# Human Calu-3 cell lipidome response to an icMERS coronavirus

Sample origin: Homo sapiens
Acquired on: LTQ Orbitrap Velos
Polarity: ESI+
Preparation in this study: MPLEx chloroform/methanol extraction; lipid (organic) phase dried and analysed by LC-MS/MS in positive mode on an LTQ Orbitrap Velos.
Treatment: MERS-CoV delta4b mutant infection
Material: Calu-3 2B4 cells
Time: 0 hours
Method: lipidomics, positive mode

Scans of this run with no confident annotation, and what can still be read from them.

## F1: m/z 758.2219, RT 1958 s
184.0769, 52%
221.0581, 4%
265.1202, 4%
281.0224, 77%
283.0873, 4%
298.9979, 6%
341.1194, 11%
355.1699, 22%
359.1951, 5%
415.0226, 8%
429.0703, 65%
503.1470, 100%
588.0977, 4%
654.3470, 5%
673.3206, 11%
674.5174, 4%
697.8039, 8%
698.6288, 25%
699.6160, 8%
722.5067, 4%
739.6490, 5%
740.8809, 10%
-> Reads as siloxane background ion. A better scan would help confirm this. Estimated probability 0.93.

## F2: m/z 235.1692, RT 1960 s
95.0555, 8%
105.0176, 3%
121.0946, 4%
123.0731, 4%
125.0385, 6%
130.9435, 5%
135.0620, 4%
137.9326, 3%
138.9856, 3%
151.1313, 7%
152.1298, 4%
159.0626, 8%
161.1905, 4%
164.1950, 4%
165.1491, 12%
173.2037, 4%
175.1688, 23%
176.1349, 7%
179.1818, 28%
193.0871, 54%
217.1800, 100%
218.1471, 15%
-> Ion formula probably C15H23O2+. A better scan would help confirm this. Much of the strong signal is not assigned to this ion.

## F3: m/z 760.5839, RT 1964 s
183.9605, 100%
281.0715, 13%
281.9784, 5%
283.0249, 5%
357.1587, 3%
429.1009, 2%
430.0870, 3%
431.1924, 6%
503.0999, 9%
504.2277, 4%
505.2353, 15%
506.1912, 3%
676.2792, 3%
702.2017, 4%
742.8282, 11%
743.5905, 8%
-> Ion formula probably C42H83NO8P+. Much of the strong signal is not assigned to this ion.

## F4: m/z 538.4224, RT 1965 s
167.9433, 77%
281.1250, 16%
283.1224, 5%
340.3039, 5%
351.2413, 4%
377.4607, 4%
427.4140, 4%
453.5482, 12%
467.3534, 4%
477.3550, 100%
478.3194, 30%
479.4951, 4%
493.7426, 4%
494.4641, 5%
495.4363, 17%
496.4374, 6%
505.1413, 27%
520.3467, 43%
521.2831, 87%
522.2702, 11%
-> The ion is C28H61NO6P+. A better scan would help confirm this.

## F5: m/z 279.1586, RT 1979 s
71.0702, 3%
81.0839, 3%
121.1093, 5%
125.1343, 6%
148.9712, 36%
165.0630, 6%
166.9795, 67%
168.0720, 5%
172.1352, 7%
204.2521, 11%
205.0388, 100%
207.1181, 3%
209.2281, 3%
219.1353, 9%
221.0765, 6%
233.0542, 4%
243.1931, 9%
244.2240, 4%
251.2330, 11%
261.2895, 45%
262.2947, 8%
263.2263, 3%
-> The ion is C16H23O4+. A better scan would help confirm this. Much of the strong signal is not assigned to this ion.

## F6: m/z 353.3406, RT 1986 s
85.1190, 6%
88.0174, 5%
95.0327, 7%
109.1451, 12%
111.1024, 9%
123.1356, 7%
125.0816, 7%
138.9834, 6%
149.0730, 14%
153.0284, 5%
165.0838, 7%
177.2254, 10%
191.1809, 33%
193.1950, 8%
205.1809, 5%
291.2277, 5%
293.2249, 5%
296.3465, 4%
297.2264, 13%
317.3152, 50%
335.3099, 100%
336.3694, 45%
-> The ion is C23H45O2+. A better scan would help confirm this. Much of the strong signal is not assigned to this ion.

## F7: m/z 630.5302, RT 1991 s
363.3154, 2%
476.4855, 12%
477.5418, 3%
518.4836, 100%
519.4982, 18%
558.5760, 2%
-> Reads as inorganic or metal-containing ion. A better scan would help confirm this. Estimated probability 0.78.

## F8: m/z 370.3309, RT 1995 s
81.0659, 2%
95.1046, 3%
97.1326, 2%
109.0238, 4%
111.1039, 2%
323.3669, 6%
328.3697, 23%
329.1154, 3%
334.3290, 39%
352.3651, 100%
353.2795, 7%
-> The ion is C22H44NO3+. A better scan would help confirm this. Much of the strong signal is not assigned to this ion.

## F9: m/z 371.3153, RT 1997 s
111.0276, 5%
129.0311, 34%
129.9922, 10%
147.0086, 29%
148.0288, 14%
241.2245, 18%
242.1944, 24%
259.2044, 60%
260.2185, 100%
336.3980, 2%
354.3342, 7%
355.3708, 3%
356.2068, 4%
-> The ion is C22H43O4+. A better scan would help confirm this. Much of the strong signal is not assigned to this ion.

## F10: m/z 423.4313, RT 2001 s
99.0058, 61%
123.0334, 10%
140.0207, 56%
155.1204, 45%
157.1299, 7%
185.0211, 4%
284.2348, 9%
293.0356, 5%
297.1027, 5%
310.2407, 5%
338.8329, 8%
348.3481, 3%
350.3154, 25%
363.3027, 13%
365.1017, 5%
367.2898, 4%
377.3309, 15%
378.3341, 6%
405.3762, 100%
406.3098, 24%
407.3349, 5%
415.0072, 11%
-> Ion formula probably C27H55N2O+. A better scan would help confirm this. Much of the strong signal is not assigned to this ion.

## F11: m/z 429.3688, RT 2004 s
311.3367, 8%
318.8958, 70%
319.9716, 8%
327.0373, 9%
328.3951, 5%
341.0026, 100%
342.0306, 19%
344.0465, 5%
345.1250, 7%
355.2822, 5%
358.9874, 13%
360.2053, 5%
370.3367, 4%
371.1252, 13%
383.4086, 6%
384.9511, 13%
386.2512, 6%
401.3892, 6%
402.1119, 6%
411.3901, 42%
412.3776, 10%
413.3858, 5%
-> Reads as siloxane background ion. A better scan would help confirm this. Estimated probability 0.93.

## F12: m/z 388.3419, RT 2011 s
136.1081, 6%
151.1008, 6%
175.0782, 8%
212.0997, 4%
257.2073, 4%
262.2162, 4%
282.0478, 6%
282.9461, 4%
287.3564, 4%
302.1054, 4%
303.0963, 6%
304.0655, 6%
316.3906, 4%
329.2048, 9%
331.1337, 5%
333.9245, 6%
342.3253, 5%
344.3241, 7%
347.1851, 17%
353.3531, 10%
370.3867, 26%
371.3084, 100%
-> Ion formula probably C22H46NO4+. A better scan would help confirm this. Much of the strong signal is not assigned to this ion.

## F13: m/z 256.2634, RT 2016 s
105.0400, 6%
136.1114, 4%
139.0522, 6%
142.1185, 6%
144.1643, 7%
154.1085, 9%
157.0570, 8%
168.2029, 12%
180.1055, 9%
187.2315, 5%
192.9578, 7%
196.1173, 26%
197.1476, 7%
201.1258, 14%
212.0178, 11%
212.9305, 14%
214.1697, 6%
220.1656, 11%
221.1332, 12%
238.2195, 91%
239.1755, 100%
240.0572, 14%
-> Ion formula probably C16H34NO+. Possibly formed in the source.

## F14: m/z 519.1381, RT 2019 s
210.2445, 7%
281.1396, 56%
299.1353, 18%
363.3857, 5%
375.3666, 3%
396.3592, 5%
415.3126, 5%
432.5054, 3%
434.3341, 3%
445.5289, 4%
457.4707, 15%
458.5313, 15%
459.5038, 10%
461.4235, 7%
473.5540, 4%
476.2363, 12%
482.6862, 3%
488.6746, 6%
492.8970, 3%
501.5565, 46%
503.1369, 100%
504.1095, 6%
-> Reads as siloxane background ion. A better scan would help confirm this. Estimated probability 0.93.

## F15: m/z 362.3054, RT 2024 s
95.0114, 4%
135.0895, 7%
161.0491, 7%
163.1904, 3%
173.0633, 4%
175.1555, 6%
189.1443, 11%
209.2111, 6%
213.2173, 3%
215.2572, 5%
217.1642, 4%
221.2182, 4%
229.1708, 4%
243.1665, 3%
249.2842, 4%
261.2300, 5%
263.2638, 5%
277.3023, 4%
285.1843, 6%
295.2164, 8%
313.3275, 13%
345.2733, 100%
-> Ion formula probably C23H40NO2+. Much of the strong signal is not assigned to this ion.
